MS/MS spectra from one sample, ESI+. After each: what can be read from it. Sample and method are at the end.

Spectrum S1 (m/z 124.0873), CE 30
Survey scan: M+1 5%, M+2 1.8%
42.0340=410 (C2H4N+ (loss of C4H6N2))
83.0608=31 (C4H7N2+ (loss of C2H3N))
100.0248=17
124.0873=1000 (C6H10N3+ (precursor))
What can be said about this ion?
Ion C6H10N3+, likely [M+H]+ of C6H9N3; structure open. Estimated probability 0.83. tR 4.1 min.
Ranked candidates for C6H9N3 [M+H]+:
  0.30 3,3'-Iminobispropanenitrile, N#CCCNCCC#N
  0.04 2-amino-4,6-dimethylpyrimidine, Cc1cc(C)nc(N)n1
  0.03 2,5-dimethylpyrimidin-4-amine, Cc1ncc(C)c(N)n1
  0.63 other

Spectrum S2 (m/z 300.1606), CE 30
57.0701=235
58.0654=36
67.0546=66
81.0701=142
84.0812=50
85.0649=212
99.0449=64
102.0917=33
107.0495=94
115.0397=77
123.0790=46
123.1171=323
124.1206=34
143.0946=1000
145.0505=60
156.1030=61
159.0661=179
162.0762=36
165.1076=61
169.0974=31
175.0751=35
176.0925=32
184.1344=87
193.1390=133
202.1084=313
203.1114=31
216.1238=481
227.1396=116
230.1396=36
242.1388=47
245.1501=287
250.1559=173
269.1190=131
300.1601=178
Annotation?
Low-mass fragments fit 123.1171 C9H15+, 115.0397 C5H7O3+, 107.0495 C7H7O+, 85.0649 C5H9O+, 81.0701 C6H9+, 67.0546 C5H7+, 57.0701 C4H9+. The spectrum may be mixed. tR 3.6 min.

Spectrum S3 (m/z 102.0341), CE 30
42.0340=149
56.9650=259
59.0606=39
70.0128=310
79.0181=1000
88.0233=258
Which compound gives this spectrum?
No annotation. The spectrum may be mixed. tR 3.4 min.

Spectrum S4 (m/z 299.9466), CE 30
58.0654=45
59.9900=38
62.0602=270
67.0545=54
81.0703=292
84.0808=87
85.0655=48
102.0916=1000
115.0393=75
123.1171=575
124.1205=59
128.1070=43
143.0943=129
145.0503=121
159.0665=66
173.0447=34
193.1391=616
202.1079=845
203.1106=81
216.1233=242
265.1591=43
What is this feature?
Low-mass fragments fit 84.0808 C5H10N+, 81.0703 C6H9+, 67.0545 C5H7+, 62.0602 C2H8NO+. The spectrum may be mixed. tR 3.7 min.

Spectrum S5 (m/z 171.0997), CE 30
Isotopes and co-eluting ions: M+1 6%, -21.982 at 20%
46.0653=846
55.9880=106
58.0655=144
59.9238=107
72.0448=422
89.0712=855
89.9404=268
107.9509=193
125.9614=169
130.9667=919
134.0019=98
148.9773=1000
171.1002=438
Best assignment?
Low-mass fragments fit 46.0653 C2H8N+. tR 3.5 min.

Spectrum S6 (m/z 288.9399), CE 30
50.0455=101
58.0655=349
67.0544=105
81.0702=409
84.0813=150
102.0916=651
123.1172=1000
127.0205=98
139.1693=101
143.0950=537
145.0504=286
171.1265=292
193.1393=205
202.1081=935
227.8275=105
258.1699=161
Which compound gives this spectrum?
Low-mass fragments fit 84.0813 C5H10N+, 81.0702 C6H9+, 67.0544 C5H7+, 58.0655 C3H8N+. The spectrum may be mixed. tR 3.6 min.

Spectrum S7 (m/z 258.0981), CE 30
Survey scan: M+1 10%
53.9051=337
54.9897=307
57.0700=263 (C4H9+)
58.0653=533 (C3H8N+)
81.0702=474 (C6H9+ (loss of C5H7NO6))
102.0920=449 (C5H12NO+ (loss of C6H4O5))
123.1175=1000 (C9H15+ (loss of C2HNO6))
143.0937=417
171.1265=583
182.0482=417
202.1082=799 (C9H16NO4+ (loss of C2O2))
Which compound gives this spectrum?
Tentative composition C11H16NO6+. Estimated probability 0.61. tR 4.0 min.

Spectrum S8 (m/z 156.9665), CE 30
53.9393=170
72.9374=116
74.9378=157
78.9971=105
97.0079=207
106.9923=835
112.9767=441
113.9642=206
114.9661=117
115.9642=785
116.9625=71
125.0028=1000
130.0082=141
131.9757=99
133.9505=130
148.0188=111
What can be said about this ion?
Reads as inorganic or metal-containing ion. Estimated probability 0.80. tR 4.0 min.

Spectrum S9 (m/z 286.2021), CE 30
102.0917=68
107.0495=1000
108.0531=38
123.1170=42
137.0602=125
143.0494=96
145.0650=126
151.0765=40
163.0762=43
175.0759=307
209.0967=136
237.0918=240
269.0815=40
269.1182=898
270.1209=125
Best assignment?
Tentative composition C15H28NO4+. Some main peaks are unassigned, so the spectrum may be mixed. The spectrum may be mixed. tR 3.5 min.

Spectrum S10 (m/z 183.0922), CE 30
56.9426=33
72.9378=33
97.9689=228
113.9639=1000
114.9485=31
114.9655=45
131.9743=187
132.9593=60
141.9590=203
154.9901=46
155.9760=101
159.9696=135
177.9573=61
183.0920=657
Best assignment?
Tentative composition C12H11N2+. This spectrum alone may not be enough to confirm it. Some main peaks are unassigned, so the spectrum may be mixed. The spectrum may be mixed. tR 3.9 min.

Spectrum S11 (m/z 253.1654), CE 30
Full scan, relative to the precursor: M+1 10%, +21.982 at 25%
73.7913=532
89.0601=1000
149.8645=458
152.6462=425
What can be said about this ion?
Tentative composition C11H25O6+. A better scan would help confirm this. Some main peaks are unassigned, so the spectrum may be mixed. tR 3.0 min.

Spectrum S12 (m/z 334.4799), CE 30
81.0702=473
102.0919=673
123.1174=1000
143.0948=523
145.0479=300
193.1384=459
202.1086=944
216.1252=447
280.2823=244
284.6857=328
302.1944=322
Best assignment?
Low-mass fragments fit 123.1174 C9H15+, 102.0919 C5H12NO+, 81.0702 C6H9+. The spectrum may be mixed. tR 3.9 min.

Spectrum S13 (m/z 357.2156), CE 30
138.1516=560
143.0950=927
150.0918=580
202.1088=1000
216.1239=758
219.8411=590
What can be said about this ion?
Reads as multiply charged ion. Another ion of the same compound would help confirm this. Estimated probability 0.90. The spectrum may be mixed. tR 4.0 min.

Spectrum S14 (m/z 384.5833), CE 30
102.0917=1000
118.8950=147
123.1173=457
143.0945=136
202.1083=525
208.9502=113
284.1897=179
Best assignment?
Low-mass fragments fit 123.1173 C9H15+, 102.0917 C5H12NO+. The spectrum may be mixed. tR 3.7 min.

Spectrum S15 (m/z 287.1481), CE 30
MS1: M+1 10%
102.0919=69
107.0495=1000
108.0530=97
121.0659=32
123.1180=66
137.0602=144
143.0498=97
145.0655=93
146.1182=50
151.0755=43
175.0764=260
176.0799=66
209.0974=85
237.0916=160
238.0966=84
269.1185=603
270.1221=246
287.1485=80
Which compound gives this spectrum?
Composition C17H20NO3+; not identified further. Likely class: Isoquinolines and derivatives. The selected precursor is its M+1 isotope peak. Estimated probability 0.98. tR 3.5 min.

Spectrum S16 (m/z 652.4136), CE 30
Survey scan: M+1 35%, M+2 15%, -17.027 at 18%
89.0599=1000 (C4H9O2+)
97.4412=234
133.0862=433 (C6H13O3+)
Best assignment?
[M+NH4]+ of C28H58O15; probably HO-PEG14-OH, OCCOCCOCCOCCOCCOCCOCCOCCOCCOCCOCCOCCOCCOCCO or a near isomer. Estimated probability 0.72. tR 4.0 min.
Ranked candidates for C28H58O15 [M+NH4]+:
  0.48 HO-PEG14-OH, OCCOCCOCCOCCOCCOCCOCCOCCOCCOCCOCCOCCOCCOCCO
  0.52 other

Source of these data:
Organism or sample type: Acinetobacter johnsonii
Instrument: Thermo Orbitrap Exploris 120
Group: psychrophile
Material: sterilized milk culture
Method: positive ion mode
Treatment: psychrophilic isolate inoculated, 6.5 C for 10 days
Strain: isolate F22
Run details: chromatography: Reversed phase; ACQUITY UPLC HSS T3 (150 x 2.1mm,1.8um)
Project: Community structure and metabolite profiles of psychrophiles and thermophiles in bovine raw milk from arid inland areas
